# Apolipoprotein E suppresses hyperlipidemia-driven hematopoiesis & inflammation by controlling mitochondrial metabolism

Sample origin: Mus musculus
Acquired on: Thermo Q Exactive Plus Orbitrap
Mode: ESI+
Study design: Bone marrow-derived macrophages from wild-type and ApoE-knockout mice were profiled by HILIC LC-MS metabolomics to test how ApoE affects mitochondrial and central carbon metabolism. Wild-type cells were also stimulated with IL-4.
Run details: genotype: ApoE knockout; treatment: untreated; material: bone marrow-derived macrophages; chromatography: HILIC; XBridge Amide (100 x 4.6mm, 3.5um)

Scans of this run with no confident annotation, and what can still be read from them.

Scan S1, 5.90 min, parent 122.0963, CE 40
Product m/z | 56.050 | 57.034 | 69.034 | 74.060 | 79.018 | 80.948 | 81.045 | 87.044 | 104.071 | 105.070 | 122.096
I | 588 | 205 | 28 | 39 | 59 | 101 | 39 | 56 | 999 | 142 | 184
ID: Ion formula C8H12N+; adduct and structure open. The spectrum may be mixed.

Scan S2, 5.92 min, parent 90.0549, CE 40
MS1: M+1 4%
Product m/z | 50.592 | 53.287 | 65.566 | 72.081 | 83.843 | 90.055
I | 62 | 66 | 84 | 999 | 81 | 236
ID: Ion formula C3H8NO2+; adduct and structure open. A better scan would help confirm this. Some main peaks are unassigned, so the spectrum may be mixed.

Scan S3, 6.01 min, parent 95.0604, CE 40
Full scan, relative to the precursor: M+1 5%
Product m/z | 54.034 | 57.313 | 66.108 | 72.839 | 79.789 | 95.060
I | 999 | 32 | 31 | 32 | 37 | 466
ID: Ion formula C5H7N2+; adduct and structure open. A better scan would help confirm this. Confidence 0.96.
Annotated peaks: 54.034 C3H4N+ loss of C2H3N; 95.060 C5H7N2+ (precursor)

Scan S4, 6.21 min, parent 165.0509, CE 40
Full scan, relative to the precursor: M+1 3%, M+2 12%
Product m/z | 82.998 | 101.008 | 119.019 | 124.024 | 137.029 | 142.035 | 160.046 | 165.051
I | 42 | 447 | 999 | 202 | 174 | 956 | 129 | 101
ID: Likely magnesium adduct ion: MgC6H9N2O2+. Confidence 0.94.

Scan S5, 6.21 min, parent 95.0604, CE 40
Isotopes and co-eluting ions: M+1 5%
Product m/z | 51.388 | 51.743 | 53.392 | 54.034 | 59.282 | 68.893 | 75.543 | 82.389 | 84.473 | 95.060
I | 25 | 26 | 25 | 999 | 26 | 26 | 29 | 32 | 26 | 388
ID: Ion formula C5H7N2+; adduct and structure open. A better scan would help confirm this. Confidence 0.96.
Annotated peaks: 54.034 C3H4N+ loss of C2H3N; 95.060 C5H7N2+ (precursor)

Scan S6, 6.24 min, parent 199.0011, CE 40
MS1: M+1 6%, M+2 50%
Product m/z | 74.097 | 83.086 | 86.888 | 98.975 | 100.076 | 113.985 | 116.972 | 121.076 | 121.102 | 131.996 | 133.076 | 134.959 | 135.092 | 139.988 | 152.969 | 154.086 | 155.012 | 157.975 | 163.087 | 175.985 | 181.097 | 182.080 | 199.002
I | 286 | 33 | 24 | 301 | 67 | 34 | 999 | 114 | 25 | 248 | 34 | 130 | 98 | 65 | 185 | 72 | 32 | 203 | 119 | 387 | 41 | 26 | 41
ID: Reads as inorganic or metal-containing ion. Confidence 0.80.

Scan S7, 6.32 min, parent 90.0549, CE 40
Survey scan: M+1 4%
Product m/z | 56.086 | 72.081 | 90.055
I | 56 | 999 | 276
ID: Ion formula C3H8NO2+; adduct and structure open. A better scan would help confirm this. Some main peaks are unassigned, so the spectrum may be mixed.

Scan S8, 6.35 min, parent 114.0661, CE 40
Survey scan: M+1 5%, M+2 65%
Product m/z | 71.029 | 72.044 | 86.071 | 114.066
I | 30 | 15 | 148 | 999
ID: [M+H]+ of C4H7N3O; best candidate, uncertain: Creatinine, CN1CC(=O)NC1=N. Confidence 0.64.
Annotated peaks: 72.044 C3H6NO+ loss of CH2N2; 86.071 C3H8N3+ loss of CO; 114.066 C4H8N3O+ (precursor)
Candidates, with the chance of each: Creatinine, CN1CC(=O)NC1=N as [M+H]+, p=0.64; Creatine, CN(CC(=O)O)C(=N)N as [M+H-H2O]+, p=0.03; something else, p=0.33

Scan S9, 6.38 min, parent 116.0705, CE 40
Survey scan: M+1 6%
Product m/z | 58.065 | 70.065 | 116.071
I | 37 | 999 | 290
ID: Likely formula C5H9NO2 ([M+H]+, ion C5H10NO2+). Confidence 0.71.
Annotated peaks: 70.065 C4H8N+ loss of CH2O2; 116.071 C5H10NO2+ (precursor)
Candidates for C5H9NO2 [M+H]+, with the chance of each: Proline, O=C(O)C1CCCN1, p=0.36; something else, p=0.64

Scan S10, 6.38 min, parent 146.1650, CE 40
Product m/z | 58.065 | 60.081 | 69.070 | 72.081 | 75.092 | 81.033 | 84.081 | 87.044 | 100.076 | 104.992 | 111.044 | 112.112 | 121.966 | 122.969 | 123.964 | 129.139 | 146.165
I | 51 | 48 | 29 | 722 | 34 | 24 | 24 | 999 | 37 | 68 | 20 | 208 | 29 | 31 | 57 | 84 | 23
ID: [M+H]+ of C7H19N3, probably spermidine, NCCCCNCCCN. Some main peaks are unassigned, so the spectrum may be mixed. The spectrum may be mixed.

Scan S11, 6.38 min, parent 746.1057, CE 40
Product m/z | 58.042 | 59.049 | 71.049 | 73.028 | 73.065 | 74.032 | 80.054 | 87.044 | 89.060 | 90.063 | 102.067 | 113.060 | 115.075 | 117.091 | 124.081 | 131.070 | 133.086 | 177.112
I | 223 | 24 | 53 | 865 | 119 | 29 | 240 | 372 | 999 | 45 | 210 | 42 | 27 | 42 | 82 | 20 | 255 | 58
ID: Formula candidates: C28H28NO23+ (84% of fragment height). Assuming C28H28NO23+: assigned ions: 177.112 C8H17O4+, 133.086 C6H13O3+, 117.091 C6H13O2+, 113.060 C6H9O2+, 89.060 C4H9O2+, 87.044 C4H7O2+, 73.065 C4H9O+, 73.028 C3H5O2+, 71.049 C4H7O+. The spectrum may be mixed.

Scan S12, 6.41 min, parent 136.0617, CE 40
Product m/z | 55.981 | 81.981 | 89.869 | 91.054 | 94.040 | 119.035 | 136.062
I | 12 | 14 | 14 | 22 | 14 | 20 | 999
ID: Ion formula C5H6N5+; adduct and structure open.

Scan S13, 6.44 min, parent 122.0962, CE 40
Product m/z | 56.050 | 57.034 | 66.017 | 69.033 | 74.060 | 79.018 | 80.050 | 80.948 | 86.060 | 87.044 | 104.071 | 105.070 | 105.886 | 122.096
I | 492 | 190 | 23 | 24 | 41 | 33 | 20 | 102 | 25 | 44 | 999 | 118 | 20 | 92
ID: Ion formula C8H12N+; adduct and structure open.

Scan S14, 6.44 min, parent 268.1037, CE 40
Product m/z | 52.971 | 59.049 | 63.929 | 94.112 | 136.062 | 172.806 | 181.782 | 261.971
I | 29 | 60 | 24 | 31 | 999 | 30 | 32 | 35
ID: Tentative composition C10H14N5O4+. Confidence 0.79.
Annotated peaks: 59.049 C3H7O+; 136.062 C5H6N5+
Candidates for C10H13N5O4 [M+H]+, with the chance of each: 2-(hydroxymethyl)-5-(2-imino-1H-purin-9-yl)oxolane-3,4-diol, N=c1nc2c(c[nH]1)ncn2C1OC(CO)C(O)C1O, p=0.12; Adenosine, Nc1ncnc2c1ncn2C1OC(CO)C(O)C1O, p=0.05; something else, p=0.83

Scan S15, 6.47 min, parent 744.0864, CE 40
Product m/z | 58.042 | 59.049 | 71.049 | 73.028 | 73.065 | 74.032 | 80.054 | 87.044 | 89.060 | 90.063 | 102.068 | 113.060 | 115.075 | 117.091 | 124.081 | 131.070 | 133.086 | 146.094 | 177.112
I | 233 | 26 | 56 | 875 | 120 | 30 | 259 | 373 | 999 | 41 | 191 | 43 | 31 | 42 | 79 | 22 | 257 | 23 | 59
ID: Small ions: 133.086 C6H13O3+, 89.060 C4H9O2+, 87.044 C4H7O2+, 73.065 C4H9O+, 73.028 C3H5O2+, 71.049 C4H7O+. Commonly read as 133.086 (polyethylene glycol unit), 89.060 (polyethylene glycol unit), though other structures fit. The spectrum may be mixed.

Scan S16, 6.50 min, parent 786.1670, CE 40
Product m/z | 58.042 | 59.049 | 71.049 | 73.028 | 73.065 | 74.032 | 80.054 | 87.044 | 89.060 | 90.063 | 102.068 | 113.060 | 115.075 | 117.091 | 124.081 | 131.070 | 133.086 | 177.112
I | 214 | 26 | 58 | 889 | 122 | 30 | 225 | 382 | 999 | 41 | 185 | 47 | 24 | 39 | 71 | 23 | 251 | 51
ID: Small ions: 133.086 C6H13O3+, 89.060 C4H9O2+, 87.044 C4H7O2+, 73.065 C4H9O+, 73.028 C3H5O2+, 71.049 C4H7O+. Commonly read as 133.086 (polyethylene glycol unit), 89.060 (polyethylene glycol unit), though other structures fit. The spectrum may be mixed.

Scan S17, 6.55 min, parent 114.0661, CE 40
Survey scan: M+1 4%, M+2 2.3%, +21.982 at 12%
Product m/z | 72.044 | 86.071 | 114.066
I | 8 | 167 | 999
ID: Tentatively Creatinine, CN1CC(=O)NC1=N or a related isomer (C4H7N3O, [M+H]+). Confidence 0.68.
Annotated peaks: 72.044 C3H6NO+ loss of CH2N2; 86.071 C3H8N3+ loss of CO; 114.066 C4H8N3O+ (precursor)
Candidates for C4H7N3O [M+H]+, with the chance of each: Creatinine, CN1CC(=O)NC1=N, p=0.34; something else, p=0.66

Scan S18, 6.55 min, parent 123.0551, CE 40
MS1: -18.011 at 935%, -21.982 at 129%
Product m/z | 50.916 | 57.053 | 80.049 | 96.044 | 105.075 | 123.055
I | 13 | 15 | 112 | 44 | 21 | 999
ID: Tentatively Nicotinamide, NC(=O)c1cccnc1 or a related isomer (C6H6N2O, [M+H]+). Confidence 0.53.
Annotated peaks: 80.049 C5H6N+ loss of HNCO; 96.044 C5H6NO+ loss of HCN; 123.055 C6H7N2O+ (precursor)
Candidates for C6H6N2O [M+H]+, with the chance of each: Nicotinamide, NC(=O)c1cccnc1, p=0.45; Isonicotinamide, NC(=O)c1ccncc1, p=0.03; something else, p=0.52

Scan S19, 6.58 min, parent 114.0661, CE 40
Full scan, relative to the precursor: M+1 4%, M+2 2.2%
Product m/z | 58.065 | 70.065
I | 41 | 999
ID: Likely formula C4H7N3O ([M+H]+, ion C4H8N3O+).
